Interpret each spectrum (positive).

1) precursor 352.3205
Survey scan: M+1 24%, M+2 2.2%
55.055,956 (C4H7+)
67.054,2429 (C5H7+)
70.065,714 (C4H8N+)
72.081,8921 (C4H10N+)
79.054,560 (C6H7+)
81.070,1610 (C6H9+)
90.091,1938 (C4H12NO+)
93.070,530 (C7H9+)
95.086,854 (C7H11+)
109.102,372 (C8H13+)
114.066,2178
352.323,10000 (C22H42NO2+ precursor)
ID: [M+H]+ of C22H41NO2; a weak lead is 2-(dimethylamino)ethyl (9Z,12Z)-octadeca-9,12-dienoate, CCCCCC=CCC=CCCCCCCCC(=O)OCCN(C)C or something close to it. Likely class: Fatty Acyls. Estimated probability 0.56. RT 20.6 min. Energy setting: 53.
Chance of each structure for C22H41NO2 [M+H]+: 0.56 2-(dimethylamino)ethyl (9Z,12Z)-octadeca-9,12-dienoate, CCCCCC=CCC=CCCCCCCCC(=O)OCCN(C)C; 0.05 N-(1-hydroxybutan-2-yl)octadeca-9,12-dienamide, CCCCCC=CCC=CCCCCCCCC(=O)NC(CC)CO; 0.39 none of these

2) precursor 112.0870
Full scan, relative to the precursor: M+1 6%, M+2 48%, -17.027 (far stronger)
68.050,2527 (C4H6N+ (loss of CH4N2))
69.045,517 (C3H5N2+ (loss of C2H5N))
70.065,3022 (C4H8N+ (loss of CH2N2))
78.034,1098
83.061,848 (C4H7N2+ (loss of CH3N))
92.001,707
95.024,1024
95.060,10000 (C5H7N2+ (loss of NH3))
96.044,3611
112.087,9395 (C5H10N3+ precursor)
ID: Likely formula C5H9N3 ([M+H]+, ion C5H10N3+). Estimated probability 0.72. RT 20.8 min. Energy setting: 53.
Chance of each structure for C5H9N3 [M+H]+: 0.15 2,5-dihydropyrrole-1-carboximidamide, N=C(N)N1CC=CC1; 0.06 5-imino-3,4-dihydro-2H-pyridin-6-amine, N=C1CCCN=C1N; 0.79 none of these

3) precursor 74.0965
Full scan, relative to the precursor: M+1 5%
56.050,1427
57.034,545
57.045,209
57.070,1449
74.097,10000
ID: Ion formula C4H12N+; adduct and structure open. RT 20.7 min. Energy setting: 53.

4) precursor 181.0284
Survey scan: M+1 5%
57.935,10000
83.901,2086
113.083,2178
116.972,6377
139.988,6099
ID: Likely inorganic or metal-containing ion. Estimated probability 0.65. RT 20.7 min. Energy setting: 53.

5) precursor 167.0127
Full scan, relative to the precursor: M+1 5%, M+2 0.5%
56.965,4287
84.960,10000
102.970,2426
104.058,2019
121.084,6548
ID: Likely inorganic or metal-containing ion. Estimated probability 0.65. RT 20.6 min. Energy setting: 53.

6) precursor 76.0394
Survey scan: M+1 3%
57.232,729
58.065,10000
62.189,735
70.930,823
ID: Ion formula C2H6NO2+; adduct and structure open. This scan alone may not settle the call. Much of the strong signal is not assigned to this ion. RT 20.7 min. Energy setting: 53.

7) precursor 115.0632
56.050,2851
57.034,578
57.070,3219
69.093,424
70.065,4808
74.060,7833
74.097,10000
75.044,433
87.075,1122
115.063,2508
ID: Fragments with one fitting formula: 74.060 C3H8NO+, 70.065 C4H8N+, 57.070 C4H9+, 57.034 C3H5O+, 56.050 C3H6N+. The spectrum may be mixed. RT 20.8 min. Energy setting: 53.

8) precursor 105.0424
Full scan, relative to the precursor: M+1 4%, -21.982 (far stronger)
53.950,760
59.069,1019
64.016,10000 (C2H3NNa+ (loss of C2H3N))
ID: Ion formula probably C4H6N2Na+. Estimated probability 0.52. RT 20.7 min. Energy setting: 53.

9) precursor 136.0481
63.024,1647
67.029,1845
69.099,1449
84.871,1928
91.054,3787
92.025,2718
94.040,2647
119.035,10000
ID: Ion formula C4H7N3NaO+; adduct and structure open. This ion alone may not settle the call. The spectrum may be mixed. RT 20.6 min. Energy setting: 53.

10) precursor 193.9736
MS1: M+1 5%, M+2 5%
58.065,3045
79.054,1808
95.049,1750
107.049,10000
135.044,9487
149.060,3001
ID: Unassigned. RT 20.6 min. Energy setting: 53.

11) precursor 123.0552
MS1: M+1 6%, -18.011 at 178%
53.039,461 (C4H5+ (loss of C2H2N2O))
62.055,319
80.050,5132 (C5H6N+ (loss of HNCO))
92.000,497
92.005,504
95.060,592 (C5H7N2+ (loss of CO))
95.068,285
96.045,1680 (C5H6NO+ (loss of HCN))
101.068,290
107.014,334
123.055,10000 (C6H7N2O+ precursor)
ID: [M+H]+ of C6H6N2O, probably Nicotinamide, NC(=O)c1cccnc1. Likely class: Pyridines and derivatives. Estimated probability 0.88. RT 20.6 min. Energy setting: 53.
Chance of each structure for C6H6N2O [M+H]+: 0.88 Nicotinamide, NC(=O)c1cccnc1; 0.04 Isonicotinamide, NC(=O)c1ccncc1; 0.08 none of these

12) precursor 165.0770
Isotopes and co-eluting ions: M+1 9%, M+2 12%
59.068,503
77.091,1255
81.045,581 (C4H5N2+ (loss of C3H4N2O))
82.972,451
96.056,635 (C4H6N3+ (loss of C3H3NO))
124.051,1192 (C5H6N3O+ (loss of C2H3N))
165.077,10000 (C7H9N4O+ precursor)
ID: Ion formula C7H9N4O+; adduct and structure open. Likely class: Imidazopyrimidines. This scan alone may not settle the call. Estimated probability 0.98. RT 20.6 min. Energy setting: 53.

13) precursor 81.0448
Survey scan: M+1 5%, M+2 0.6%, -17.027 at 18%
53.998,3032
54.034,10000 (C3H4N+ (loss of HCN))
81.045,5298 (C4H5N2+ precursor)
ID: Likely formula C4H4N2 ([M+H]+, ion C4H5N2+). Estimated probability 0.88. RT 20.7 min. Energy setting: 53.
Chance of each structure for C4H4N2 [M+H]+: 0.29 Pyrimidine, c1cncnc1; 0.07 Pyridazine, c1ccnnc1; 0.07 Pyrazine, c1cnccn1; 0.57 none of these

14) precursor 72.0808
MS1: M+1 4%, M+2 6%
55.055,540 (C4H7+ (loss of NH3))
55.773,177
56.050,645 (C3H6N+ (loss of CH4))
57.058,2299
57.136,199
70.065,668
72.081,10000 (C4H10N+ precursor)
ID: Ion formula C4H10N+; adduct and structure open. May be an in-source fragment. Estimated probability 1.00. RT 20.6 min. Energy setting: 53.

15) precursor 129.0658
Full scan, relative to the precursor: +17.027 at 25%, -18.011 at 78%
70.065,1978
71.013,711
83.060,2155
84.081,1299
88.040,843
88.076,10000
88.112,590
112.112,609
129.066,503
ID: Likely formula C5H8N2O2 ([M+H]+, ion C5H9N2O2+). Much of the strong signal is not assigned to this ion. RT 20.7 min. Energy setting: 53.

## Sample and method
Acquired on: Thermo Q Exactive Orbitrap
Run type: pooled QC
This injection: chromatography: HILIC; Merck SeQuant ZIC-HILIC (150 x 2.1 mm, 5 µm); treatment group: Quality Control; sample source: Quality Control
Project: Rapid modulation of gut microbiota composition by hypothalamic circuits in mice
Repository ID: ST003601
